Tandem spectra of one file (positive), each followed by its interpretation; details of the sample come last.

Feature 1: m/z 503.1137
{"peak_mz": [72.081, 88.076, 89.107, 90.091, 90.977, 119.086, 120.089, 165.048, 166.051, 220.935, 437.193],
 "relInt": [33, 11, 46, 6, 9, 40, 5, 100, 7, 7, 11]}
Low-mass fragments fit 119.086 C9H11+, 90.091 C4H12NO+, 89.107 C4H13N2+, 88.076 C4H10NO+, 72.081 C4H10N+. No confident formula. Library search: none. Observed at 287 s.

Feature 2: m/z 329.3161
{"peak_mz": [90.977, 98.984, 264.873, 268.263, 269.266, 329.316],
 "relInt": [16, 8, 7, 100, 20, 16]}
Candidate ion formulas, none certain: C19H41N2O2+ (34% of fragment height). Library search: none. Observed at 283 s.

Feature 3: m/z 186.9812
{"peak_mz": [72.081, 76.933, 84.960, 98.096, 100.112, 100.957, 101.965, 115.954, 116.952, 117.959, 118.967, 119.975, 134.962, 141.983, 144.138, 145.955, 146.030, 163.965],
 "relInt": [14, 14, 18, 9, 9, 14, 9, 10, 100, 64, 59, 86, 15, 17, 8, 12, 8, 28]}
Likely inorganic or metal-containing ion. Confidence 0.80. Observed at 279 s.

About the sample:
Sample origin: Mus sp.
Acquired on: Q Exactive
Material: large intestine lumen contents
Project: Mice GI lumen contents
Tags: Metabolomics, Mice, Mice GI contents
